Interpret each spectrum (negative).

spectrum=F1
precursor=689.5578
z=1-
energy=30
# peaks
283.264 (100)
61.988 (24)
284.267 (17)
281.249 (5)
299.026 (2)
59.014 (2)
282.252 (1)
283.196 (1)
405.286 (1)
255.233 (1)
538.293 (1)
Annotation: Formula candidates: C40H73N4O5- (score 0.21, explains 70%). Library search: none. Elutes at 8.3 min.

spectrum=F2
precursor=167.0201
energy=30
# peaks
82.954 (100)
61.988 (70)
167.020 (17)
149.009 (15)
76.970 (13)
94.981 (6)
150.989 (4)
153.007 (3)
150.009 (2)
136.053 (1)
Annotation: Likely magnesium adduct ion: MgC3H10NO3Cl-. (p = 0.72). Elutes at 8.3 min.

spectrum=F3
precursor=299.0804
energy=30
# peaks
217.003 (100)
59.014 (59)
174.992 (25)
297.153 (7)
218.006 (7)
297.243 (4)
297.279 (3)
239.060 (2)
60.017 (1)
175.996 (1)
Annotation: Formula candidates: C10H19O8S- (score 0.75, explains 68%). If C10H19O8S-: fragment formulas: 217.003 C4H9O8S-, 174.992 C2H7O7S-, 59.014 C2H3O2-. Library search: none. The spectrum may be mixed. Elutes at 8.4 min.

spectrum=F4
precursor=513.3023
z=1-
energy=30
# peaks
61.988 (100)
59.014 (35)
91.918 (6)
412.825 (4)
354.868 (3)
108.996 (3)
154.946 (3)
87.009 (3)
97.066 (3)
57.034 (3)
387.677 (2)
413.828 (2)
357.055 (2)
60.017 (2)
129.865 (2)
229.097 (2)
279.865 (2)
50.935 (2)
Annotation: Low-mass fragments fit 59.014 C2H3O2-. Formula candidates: C22H45N2O11- (score 0.28, explains 49%). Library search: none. Elutes at 8.3 min.

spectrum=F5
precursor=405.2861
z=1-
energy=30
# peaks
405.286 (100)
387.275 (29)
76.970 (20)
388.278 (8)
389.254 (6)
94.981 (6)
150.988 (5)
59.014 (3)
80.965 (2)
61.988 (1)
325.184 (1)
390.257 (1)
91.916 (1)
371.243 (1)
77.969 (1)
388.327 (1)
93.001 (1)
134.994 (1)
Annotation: Mass differences fit H2O to 387.275. Low-mass fragments fit 59.014 C2H3O2-. No confident formula. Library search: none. Elutes at 8.3 min.

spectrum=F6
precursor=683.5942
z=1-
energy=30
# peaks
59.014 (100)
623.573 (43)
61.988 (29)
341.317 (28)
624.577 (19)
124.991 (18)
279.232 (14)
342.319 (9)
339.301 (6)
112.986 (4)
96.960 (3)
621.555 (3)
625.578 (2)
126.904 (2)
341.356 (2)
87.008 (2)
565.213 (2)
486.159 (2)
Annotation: Mass differences fit C2H4O2 to 623.573. Formula candidates: C40H79N2O6- (score 0.69, explains 56%). If C40H79N2O6-: fragment formulas: 623.573 C38H75N2O4-, 341.317 C20H41N2O2-, 339.301 C20H39N2O2-, 59.014 C2H3O2-. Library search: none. Elutes at 8.4 min.

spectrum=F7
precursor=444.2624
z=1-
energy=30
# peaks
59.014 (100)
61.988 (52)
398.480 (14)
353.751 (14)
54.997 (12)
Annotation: Low-mass fragments fit 59.014 C2H3O2-. No confident formula. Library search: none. Elutes at 8.3 min.

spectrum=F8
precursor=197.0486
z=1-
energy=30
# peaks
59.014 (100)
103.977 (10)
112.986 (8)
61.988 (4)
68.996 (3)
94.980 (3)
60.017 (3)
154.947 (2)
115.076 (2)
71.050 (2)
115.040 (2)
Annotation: Low-mass fragments fit 59.014 C2H3O2-. Formula candidates: C6H13O5S- (score 0.82, explains 50%). Top candidate: [M-H]- of C6H14O5S. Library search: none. Elutes at 8.4 min.

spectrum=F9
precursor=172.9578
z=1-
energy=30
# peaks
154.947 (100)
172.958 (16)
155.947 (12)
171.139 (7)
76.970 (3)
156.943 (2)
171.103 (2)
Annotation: Mass differences fit H2O to 154.947. Formula candidates: C5H2ClN2OS- (score 0.41, explains 49%). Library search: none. Elutes at 8.4 min.

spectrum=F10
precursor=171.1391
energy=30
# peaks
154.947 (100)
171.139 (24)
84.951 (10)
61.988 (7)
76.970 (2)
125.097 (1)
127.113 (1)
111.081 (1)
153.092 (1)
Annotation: Likely formula C10H20O2 ([M-H]-, ion C10H19O2-). Much of the strong signal is not assigned to this ion. Elutes at 8.3 min.

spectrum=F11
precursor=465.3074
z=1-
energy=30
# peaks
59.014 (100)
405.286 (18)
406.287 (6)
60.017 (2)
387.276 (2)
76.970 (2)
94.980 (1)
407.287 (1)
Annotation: Mass differences fit C2H4O2 to 405.286. Formula candidates: C23H45O9- (score 0.84, explains 68%); C24H49O4S2- (score 0.09, explains 78%). If C23H45O9-: peaks explained: 405.286 C21H41O7-, 59.014 C2H3O2-. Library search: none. Elutes at 8.3 min.

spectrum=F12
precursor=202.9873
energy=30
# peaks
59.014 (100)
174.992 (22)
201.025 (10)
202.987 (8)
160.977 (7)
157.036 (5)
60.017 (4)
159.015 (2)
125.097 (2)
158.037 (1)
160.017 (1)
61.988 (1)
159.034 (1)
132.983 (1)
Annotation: Mass differences fit CO to 174.992. Low-mass fragments fit 59.014 C2H3O2-. No confident formula. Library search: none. Elutes at 8.3 min.

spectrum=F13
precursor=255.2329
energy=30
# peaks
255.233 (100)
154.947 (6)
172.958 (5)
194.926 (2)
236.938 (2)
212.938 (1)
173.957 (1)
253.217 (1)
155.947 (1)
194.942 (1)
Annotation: The ion is C16H31O2-. Elutes at 8.3 min.

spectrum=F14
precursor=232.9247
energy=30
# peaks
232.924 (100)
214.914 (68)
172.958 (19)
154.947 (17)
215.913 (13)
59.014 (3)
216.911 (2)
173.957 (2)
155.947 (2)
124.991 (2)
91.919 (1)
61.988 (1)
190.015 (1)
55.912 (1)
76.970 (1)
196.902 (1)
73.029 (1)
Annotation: Reads as inorganic or metal-containing ion. (p = 0.80). Elutes at 8.3 min.

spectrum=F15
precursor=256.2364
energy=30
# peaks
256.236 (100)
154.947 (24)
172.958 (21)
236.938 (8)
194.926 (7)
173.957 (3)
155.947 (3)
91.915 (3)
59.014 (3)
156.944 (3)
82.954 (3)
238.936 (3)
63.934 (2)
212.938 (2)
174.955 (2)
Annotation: The ion is C16H31O2-. The selected precursor is its M+1 isotope peak. Elutes at 8.3 min.

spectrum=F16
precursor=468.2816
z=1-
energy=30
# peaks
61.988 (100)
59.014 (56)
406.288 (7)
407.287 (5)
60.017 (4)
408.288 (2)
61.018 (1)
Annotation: Low-mass fragments fit 59.014 C2H3O2-. Formula candidates: C21H42NO10- (score 0.79, explains 65%). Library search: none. Elutes at 8.4 min.

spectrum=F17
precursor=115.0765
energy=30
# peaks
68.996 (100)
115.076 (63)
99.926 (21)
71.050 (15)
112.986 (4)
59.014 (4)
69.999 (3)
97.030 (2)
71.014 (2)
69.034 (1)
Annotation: Likely formula C6H12O2 ([M-H]-, ion C6H11O2-). Much of the strong signal is not assigned to this ion. Elutes at 8.3 min.

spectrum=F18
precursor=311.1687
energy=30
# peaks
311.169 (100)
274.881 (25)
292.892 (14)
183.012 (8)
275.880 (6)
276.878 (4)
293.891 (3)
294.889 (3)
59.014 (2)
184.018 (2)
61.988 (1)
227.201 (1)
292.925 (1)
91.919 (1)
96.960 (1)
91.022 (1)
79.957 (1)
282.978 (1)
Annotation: Likely formula C17H28O3S ([M-H]-, ion C17H27O3S-). Elutes at 8.3 min.

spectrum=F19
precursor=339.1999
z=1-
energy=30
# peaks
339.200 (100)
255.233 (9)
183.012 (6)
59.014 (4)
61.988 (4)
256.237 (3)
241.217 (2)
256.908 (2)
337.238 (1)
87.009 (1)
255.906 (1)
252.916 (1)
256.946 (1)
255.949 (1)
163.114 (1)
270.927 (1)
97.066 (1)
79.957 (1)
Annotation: Best ion formula, uncertain: C19H31O3S-. Elutes at 8.4 min.

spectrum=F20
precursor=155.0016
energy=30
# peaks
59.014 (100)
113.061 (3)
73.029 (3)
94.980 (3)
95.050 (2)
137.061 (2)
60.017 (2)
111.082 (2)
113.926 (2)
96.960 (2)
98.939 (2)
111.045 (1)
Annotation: Low-mass fragments fit 59.014 C2H3O2-. Formula candidates: C3H7O5S- (score 0.61, explains 57%). Top candidate: [M-H]- of C3H8O5S. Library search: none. Elutes at 8.4 min.

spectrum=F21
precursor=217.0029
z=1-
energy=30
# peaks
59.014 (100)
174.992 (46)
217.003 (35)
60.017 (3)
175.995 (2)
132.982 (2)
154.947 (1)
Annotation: Mass differences fit C2H2O to 174.992. Low-mass fragments fit 59.014 C2H3O2-. No confident formula. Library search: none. Elutes at 8.3 min.

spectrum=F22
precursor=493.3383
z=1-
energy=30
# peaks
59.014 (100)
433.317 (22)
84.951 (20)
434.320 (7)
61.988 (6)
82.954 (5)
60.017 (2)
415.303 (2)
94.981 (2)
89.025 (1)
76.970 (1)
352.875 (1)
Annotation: Mass differences fit C2H4O2 to 433.317. Low-mass fragments fit 59.014 C2H3O2-. No confident formula. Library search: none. Elutes at 8.4 min.

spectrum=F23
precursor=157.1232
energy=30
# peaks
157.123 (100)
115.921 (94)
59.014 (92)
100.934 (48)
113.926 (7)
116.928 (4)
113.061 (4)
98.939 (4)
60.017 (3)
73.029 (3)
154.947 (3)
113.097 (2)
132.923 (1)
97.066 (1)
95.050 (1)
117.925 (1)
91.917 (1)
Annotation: Likely formula C9H18O2 ([M-H]-, ion C9H17O2-). Elutes at 8.4 min.

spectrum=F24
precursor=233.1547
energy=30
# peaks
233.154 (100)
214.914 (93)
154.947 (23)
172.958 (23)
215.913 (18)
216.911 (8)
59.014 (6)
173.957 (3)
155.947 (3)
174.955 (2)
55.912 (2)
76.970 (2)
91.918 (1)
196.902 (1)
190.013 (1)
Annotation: Reads as inorganic or metal-containing ion. (p = 0.80) The spectrum may be mixed. Elutes at 8.4 min.

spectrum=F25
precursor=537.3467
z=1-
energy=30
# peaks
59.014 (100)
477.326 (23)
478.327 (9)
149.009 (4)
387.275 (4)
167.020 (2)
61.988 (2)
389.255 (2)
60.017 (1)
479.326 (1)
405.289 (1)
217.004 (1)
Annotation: Mass differences fit C2H4O2 to 477.326. Low-mass fragments fit 59.014 C2H3O2-. No confident formula. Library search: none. Elutes at 8.4 min.

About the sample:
Species: Homo sapiens
Mass spectrometer: Thermo Q Exactive Orbitrap
Preparation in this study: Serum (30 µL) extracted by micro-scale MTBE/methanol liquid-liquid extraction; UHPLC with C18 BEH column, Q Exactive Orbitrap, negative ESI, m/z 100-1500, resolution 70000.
Sample metadata: treatment: ayahuasca; material: blood serum; clinical group: treatment-resistant depression; sample source: Blood serum; chromatography: Reversed phase; ACQUITY UPLC BEH C18 (50 x 2.1 mm, 1.7 µm)
Project: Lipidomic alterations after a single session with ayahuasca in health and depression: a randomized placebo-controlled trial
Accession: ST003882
